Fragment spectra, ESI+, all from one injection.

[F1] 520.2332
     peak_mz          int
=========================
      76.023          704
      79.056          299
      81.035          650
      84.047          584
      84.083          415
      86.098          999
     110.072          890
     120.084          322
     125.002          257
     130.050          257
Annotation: Ion formula probably C22H38N3O9S+. Another ion of the same compound would help confirm this. Confidence 0.62. Retention 143 s.
Fragment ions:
  m/z 81.035 C5H5O+
  m/z 86.098 C5H12N+
  m/z 110.072 C5H8N3+
  m/z 120.084 C5H14NS+
  m/z 130.050 C5H8NO3+

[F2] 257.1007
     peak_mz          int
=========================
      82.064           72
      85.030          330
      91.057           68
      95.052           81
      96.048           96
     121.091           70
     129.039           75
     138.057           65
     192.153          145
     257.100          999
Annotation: Ion formula probably C11H14N4NaO2+. Another ion of the same compound would help confirm this. Retention 138 s.

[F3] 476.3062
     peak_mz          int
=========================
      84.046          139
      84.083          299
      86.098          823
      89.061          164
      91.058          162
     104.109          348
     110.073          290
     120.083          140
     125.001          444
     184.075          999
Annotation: By mass alone: 89.061 C4H9O2+, 84.046 C4H6NO+. Commonly read as 89.061 (polyethylene glycol unit), though other structures fit. Retention 139 s.

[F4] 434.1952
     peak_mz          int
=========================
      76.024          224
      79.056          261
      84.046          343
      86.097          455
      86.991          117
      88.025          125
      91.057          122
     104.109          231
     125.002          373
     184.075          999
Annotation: By mass alone: 86.097 C5H12N+, 79.056 C6H7+. Retention 143 s.

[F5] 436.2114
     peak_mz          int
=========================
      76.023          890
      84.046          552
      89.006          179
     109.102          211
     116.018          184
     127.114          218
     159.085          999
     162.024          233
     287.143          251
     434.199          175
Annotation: Likely formula C18H33N3O7S ([M+H]+, ion C18H34N3O7S+). Likely class: Carboxylic acids and derivatives. Confidence 0.89. Retention 145 s.
Chance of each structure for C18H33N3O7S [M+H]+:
  NC(CCC(=O)NC(CSCCCCCCCCO)C(=O)NCC(=O)O)C(=O)O (in silico), p=0.07
  CCCCCC(O)CCSCC(NC(=O)CCC(N)C(=O)O)C(=O)NCC(=O)O (in silico), p=0.03
  other, p=0.90
Fragment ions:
  m/z 76.023 C2H6NS+
  m/z 84.046 C4H6NO+
  m/z 89.006 C3H5OS+
  m/z 109.102 C8H13+
  m/z 116.018 C4H6NOS+
  m/z 159.085 C8H15OS+
  m/z 162.024 C5H8NO3S+
  m/z 287.143 C13H23N2O3S+

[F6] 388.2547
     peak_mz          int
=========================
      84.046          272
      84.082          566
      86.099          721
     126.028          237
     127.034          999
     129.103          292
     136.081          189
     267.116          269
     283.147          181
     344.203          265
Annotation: The ion is C16H38NO9+. A better scan would help confirm this. Much of the strong signal is not assigned to this ion. Retention 137 s.

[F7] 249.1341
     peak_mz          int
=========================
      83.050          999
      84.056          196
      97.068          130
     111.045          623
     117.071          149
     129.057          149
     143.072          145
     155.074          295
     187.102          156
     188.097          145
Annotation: Ion formula probably C11H21O6+. A better scan would help confirm this. Confidence 0.78. Retention 146 s.
Chance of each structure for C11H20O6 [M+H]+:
  6-O-[2-(2-hydroxyethoxy)ethyl] 1-O-methyl hexanedioate, COC(=O)CCCCC(=O)OCCOCCO (in silico), p=0.07
  CCOC1(C)OC2C(C)OC(OC)C(O)C2O1, p=0.04
  other, p=0.89
Fragment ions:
  m/z 83.050 C5H7O+
  m/z 111.045 C6H7O2+
  m/z 117.071 C9H9+
  m/z 143.072 C7H11O3+

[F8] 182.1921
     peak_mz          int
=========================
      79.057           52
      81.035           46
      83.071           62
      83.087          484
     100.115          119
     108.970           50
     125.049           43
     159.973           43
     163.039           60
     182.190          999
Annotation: The ion is C12H24N+. A better scan would help confirm this. Confidence 0.92. Retention 143 s.
Fragment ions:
  m/z 83.087 C6H11+ loss of C6H13N
  m/z 182.190 precursor

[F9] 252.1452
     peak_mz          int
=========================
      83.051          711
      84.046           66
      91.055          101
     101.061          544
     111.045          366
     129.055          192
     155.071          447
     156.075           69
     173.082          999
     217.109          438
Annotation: Tentatively 6-[2-(2-hydroxyethoxy)ethoxy]-6-oxohexanoic acid, O=C(O)CCCCC(=O)OCCOCCO (C10H18O6, [M+NH4]+). Confidence 0.59. Retention 137 s.
Chance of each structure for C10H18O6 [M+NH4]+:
  6-[2-(2-hydroxyethoxy)ethoxy]-6-oxohexanoic acid, O=C(O)CCCCC(=O)OCCOCCO, p=0.59
  bis(2-hydroxyethyl) hexanedioate, O=C(CCCCC(=O)OCCO)OCCO, p=0.15
  other, p=0.26
Fragment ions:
  m/z 91.055 C7H7+
  m/z 101.061 C5H9O2+
  m/z 111.045 C6H7O2+
  m/z 129.055 C6H9O3+
  m/z 155.071 C8H11O3+ loss of C2H11NO3
  m/z 173.082 C8H13O4+ loss of C2H9NO2
  m/z 217.109 C10H17O5+ loss of H2O + NH3

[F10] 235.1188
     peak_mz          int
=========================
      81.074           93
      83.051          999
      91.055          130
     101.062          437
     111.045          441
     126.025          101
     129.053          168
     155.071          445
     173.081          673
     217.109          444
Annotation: Ion formula probably C10H19O6+. Likely class: Fatty Acyls. Confidence 0.88. Retention 137 s.
Fragment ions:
  m/z 91.055 C7H7+
  m/z 111.045 C6H7O2+
  m/z 155.071 C8H11O3+ loss of C2H8O3
  m/z 173.081 C8H13O4+ loss of C2H6O2
  m/z 217.109 C10H17O5+ loss of H2O

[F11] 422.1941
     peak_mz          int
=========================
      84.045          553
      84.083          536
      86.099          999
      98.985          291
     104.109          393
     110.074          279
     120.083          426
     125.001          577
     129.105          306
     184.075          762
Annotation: By mass alone: 104.109 C5H14NO+, 84.045 C4H6NO+. Commonly read as 104.109 (choline), 84.045 (glutamate or glutamine fragment), though other structures fit. Retention 140 s.

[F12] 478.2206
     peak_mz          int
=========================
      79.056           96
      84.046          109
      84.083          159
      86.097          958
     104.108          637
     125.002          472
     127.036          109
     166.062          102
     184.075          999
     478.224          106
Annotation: By mass alone: 104.108 C5H14NO+, 86.097 C5H12N+, 84.046 C4H6NO+, 79.056 C6H7+. Commonly read as 104.108 (choline), though other structures fit. Retention 141 s.

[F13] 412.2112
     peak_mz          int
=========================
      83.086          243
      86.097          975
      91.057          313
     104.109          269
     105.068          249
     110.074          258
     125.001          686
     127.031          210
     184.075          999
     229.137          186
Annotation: A weak lead: LPC 9:1;O, C17H34NO8P, [M+H]+. A better scan would help confirm this. Confidence 0.83. Retention 142 s.
Fragment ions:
  m/z 83.086 C6H11+
  m/z 86.097 C5H12N+
  m/z 125.001 C2H6O4P+

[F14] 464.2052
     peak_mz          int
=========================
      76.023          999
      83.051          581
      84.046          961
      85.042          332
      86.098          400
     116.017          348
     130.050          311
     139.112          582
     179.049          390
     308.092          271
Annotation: Likely formula C19H33N3O8S ([M+H]+, ion C19H34N3O8S+). Likely class: Carboxylic acids and derivatives. Confidence 0.97. Retention 140 s.
Chance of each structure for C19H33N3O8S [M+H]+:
  GSHNA, CCCCCC1OC(O)CC1SCC(NC(=O)CCC(N)C(=O)O)C(=O)NCC(=O)O, p=0.30
  4-hydroxynonenal glutathione, CCCCCC(O)C(CC=O)SCC(NC(=O)CCC(N)C(=O)O)C(=O)NCC(=O)O, p=0.21
  other, p=0.49
Fragment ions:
  m/z 84.046 C4H6NO+
  m/z 86.098 C5H12N+
  m/z 116.017 C4H6NOS+
  m/z 130.050 C5H8NO3+
  m/z 139.112 C9H15O+
  m/z 308.092 C10H18N3O6S+

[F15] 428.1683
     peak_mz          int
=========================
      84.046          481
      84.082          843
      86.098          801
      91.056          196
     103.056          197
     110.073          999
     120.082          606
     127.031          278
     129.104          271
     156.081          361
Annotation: By mass alone: 129.104 C6H13N2O+, 86.098 C5H12N+, 84.082 C5H10N+, 84.046 C4H6NO+. Commonly read as 84.082 (lysine or pipecolate immonium), 84.046 (glutamate or glutamine fragment), though other structures fit. Retention 135 s.

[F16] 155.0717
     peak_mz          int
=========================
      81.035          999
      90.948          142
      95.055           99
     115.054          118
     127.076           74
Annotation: Ion formula probably C8H11O3+. A better scan would help confirm this. Much of the strong signal is not assigned to this ion. Retention 139 s.

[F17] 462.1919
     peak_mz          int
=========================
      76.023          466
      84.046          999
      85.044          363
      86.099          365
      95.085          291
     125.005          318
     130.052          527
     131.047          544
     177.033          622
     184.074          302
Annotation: By mass alone: 84.046 C4H6NO+. Commonly read as 84.046 (glutamate or glutamine fragment), though other structures fit. Retention 147 s.

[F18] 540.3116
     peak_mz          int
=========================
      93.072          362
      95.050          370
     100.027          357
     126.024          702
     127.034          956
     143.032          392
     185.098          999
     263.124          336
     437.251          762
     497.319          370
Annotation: Unknown. Retention 151 s.

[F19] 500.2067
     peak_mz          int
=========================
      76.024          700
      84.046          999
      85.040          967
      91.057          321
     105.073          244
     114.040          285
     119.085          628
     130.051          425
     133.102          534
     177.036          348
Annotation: By mass alone: 133.102 C10H13+, 85.040 C3H5N2O+, 84.046 C4H6NO+. Commonly read as 84.046 (glutamate or glutamine fragment), though other structures fit. Retention 153 s.

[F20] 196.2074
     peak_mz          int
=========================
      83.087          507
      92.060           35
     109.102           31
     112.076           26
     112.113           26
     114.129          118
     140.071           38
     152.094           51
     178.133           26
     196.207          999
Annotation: Tentatively N,N-Dicyclohexylmethylamine, CN(C1CCCCC1)C1CCCCC1 (C13H25N, [M+H]+). Likely class: Organonitrogen compounds. A better scan would help confirm this. Confidence 0.56. Retention 144 s.
Chance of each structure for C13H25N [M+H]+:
  N,N-Dicyclohexylmethylamine, CN(C1CCCCC1)C1CCCCC1, p=0.56
  N-hept-6-enylcyclohexanamine, C=CCCCCCNC1CCCCC1, p=0.07
  other, p=0.37
Fragment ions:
  m/z 83.087 C6H11+
  m/z 109.102 C8H13+ loss of C5H13N
  m/z 112.113 C7H14N+ loss of C6H12
  m/z 114.129 C7H16N+ loss of C6H10
  m/z 196.207 precursor

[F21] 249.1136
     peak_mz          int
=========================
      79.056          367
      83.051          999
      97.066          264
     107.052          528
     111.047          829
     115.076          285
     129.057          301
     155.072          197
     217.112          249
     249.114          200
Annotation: Ion formula probably C14H17O4+. A better scan would help confirm this. Much of the strong signal is not assigned to this ion. Retention 145 s.

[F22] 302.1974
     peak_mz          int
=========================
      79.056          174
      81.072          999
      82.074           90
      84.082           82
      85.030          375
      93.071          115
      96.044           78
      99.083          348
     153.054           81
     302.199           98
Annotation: Ion formula probably C15H28NO5+. A better scan would help confirm this. Much of the strong signal is not assigned to this ion. Retention 139 s.

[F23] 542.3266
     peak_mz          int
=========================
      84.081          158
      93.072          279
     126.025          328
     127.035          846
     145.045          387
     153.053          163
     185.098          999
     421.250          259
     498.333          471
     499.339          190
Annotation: Mass differences fit CO2 to 498.333. By mass alone: 84.081 C5H10N+. Commonly read as 84.081 (lysine or pipecolate immonium), though other structures fit. Retention 148 s.

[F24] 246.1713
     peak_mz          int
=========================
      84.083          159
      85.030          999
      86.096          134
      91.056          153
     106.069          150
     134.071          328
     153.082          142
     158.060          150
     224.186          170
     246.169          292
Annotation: Ion formula probably C12H24NO4+. Retention 136 s.

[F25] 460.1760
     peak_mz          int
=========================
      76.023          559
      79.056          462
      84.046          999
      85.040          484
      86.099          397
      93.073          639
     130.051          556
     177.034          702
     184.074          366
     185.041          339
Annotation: By mass alone: 85.040 C3H5N2O+, 84.046 C4H6NO+. Commonly read as 84.046 (glutamate or glutamine fragment), though other structures fit. Retention 144 s.

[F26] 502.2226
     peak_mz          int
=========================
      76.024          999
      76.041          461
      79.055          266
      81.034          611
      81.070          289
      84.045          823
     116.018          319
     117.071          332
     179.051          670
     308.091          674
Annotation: Ion formula probably C22H36N3O8S+. Likely class: Carboxylic acids and derivatives. Confidence 0.55. Retention 147 s.
Fragment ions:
  m/z 76.041 C2H6NO2+
  m/z 79.055 C6H7+
  m/z 81.034 C5H5O+
  m/z 81.070 C6H9+
  m/z 84.045 C4H6NO+
  m/z 116.018 C4H6NOS+
  m/z 117.071 C9H9+
  m/z 179.051 C13H7O+

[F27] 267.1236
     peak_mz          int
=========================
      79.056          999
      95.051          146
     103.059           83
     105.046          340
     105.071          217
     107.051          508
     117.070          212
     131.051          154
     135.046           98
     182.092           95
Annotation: Likely formula C14H18O5 ([M+H]+, ion C14H19O5+). Confidence 0.77. Retention 144 s.
Chance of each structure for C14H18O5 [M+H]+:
  C=CC(=O)OC1CC(C=CCOC(C)=O)OC1C=C, p=0.30
  C=CC(=O)OC1CC(C=C)OC1C=CCOC(C)=O, p=0.28
  CCCCOC(=O)COC(=O)C1CC2C=CC1C2=O, p=0.06
  other, p=0.36
Fragment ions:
  m/z 79.056 C6H7+
  m/z 105.071 C8H9+
  m/z 117.070 C9H9+
  m/z 135.046 C8H7O2+

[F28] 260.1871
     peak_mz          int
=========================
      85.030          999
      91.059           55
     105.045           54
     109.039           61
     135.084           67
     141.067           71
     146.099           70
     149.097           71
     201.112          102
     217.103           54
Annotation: Ion formula probably C13H26NO4+. Much of the strong signal is not assigned to this ion. Retention 144 s.

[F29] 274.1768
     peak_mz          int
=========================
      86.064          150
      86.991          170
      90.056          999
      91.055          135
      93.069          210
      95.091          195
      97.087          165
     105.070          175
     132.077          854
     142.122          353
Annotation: Ion formula probably C12H24N3O4+. Likely class: Carboxylic acids and derivatives. A better scan would help confirm this. Confidence 0.82. Retention 140 s.
Fragment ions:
  m/z 90.056 C3H8NO2+
  m/z 91.055 C7H7+
  m/z 93.069 C7H9+
  m/z 105.070 C8H9+
  m/z 132.077 C4H10N3O2+
  m/z 142.122 C8H16NO+

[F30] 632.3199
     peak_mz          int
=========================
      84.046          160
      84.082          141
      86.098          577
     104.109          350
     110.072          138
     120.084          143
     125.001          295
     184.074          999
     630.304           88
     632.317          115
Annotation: By mass alone: 104.109 C5H14NO+, 86.098 C5H12N+, 84.082 C5H10N+, 84.046 C4H6NO+. Commonly read as 104.109 (choline), 84.046 (glutamate or glutamine fragment), though other structures fit. Retention 145 s.

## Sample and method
Source: Mus musculus
MS platform: maXis
Preparation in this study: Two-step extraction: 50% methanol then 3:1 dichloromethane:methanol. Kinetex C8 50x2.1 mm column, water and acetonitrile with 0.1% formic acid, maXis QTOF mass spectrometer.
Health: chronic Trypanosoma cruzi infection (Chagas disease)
Material: heart tissue
Dataset: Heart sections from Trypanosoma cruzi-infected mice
